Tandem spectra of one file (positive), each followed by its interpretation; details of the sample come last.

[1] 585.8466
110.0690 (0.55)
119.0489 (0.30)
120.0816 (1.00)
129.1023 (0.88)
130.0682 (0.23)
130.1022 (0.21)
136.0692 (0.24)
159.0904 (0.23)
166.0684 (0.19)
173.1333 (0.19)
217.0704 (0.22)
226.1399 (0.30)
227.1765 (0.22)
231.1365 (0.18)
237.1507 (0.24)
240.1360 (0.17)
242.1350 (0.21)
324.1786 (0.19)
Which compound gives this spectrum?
Small ions: 173.1333 C13H17+, 120.0816 C8H10N+. Commonly read as 120.0816 (phenylalanine immonium), though other structures fit. Retention 33.2 min.

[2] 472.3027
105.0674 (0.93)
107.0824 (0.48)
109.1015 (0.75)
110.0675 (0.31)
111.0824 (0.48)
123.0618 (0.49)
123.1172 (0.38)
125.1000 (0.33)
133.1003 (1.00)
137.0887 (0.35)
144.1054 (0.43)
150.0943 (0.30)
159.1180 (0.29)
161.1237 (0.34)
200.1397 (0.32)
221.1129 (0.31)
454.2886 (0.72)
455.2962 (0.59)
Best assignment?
Small ions: 159.1180 C12H15+, 123.1172 C9H15+, 109.1015 C8H13+. Retention 33.3 min.

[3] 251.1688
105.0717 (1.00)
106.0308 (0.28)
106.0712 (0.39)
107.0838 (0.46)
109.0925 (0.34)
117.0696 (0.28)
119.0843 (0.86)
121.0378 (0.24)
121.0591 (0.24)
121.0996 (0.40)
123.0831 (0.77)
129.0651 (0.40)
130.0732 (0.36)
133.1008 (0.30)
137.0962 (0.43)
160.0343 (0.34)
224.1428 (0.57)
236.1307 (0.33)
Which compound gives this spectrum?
No annotation. Retention 33.4 min.

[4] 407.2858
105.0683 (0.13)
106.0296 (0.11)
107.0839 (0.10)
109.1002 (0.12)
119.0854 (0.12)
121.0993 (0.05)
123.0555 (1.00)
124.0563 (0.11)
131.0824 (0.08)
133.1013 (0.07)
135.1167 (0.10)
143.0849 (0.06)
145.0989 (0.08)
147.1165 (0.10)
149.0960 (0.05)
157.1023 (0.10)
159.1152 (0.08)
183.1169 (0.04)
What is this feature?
Small ions: 157.1023 C12H13+, 147.1165 C11H15+, 135.1167 C10H15+, 133.1013 C10H13+, 119.0854 C9H11+. Retention 33.5 min.

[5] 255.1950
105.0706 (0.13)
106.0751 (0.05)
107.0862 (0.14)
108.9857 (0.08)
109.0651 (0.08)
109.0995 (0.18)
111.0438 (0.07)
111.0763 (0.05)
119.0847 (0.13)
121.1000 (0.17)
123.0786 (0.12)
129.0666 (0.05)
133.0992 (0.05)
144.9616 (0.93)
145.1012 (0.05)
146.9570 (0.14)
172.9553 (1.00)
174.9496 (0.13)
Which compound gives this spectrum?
Best ion formula, uncertain: C15H27O3+. The call may need more than this one scan. Some main peaks are unassigned, so the spectrum may be mixed. Retention 33.5 min.

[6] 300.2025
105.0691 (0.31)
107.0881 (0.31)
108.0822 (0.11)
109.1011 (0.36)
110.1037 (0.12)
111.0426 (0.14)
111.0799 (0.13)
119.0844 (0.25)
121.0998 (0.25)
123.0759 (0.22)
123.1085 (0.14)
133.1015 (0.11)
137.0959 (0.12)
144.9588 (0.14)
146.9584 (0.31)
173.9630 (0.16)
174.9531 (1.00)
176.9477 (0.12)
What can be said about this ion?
Small ions: 109.1011 C8H13+. Retention 33.5 min.

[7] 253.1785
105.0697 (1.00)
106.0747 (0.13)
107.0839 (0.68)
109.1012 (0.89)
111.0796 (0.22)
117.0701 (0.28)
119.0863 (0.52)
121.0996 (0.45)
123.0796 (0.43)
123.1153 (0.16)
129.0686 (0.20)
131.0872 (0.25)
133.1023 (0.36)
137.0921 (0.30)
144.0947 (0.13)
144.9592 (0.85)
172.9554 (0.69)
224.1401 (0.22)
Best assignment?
Small ions: 109.1012 C8H13+, 105.0697 C8H9+. Retention 33.5 min.

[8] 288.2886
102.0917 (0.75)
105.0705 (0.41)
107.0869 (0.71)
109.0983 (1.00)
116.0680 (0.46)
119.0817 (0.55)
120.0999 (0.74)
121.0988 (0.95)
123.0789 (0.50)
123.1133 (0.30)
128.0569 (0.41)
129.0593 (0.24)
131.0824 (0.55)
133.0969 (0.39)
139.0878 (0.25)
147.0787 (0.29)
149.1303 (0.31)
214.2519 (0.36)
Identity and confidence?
No confident match or formula. Retention 33.6 min.

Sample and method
Listed for the study as a whole: rat, mouse
MS platform: 6530 QTOF/MS
Preparation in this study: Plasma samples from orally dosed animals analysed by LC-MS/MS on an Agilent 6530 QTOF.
Sample metadata: time: 4 h; material: plasma
Dataset: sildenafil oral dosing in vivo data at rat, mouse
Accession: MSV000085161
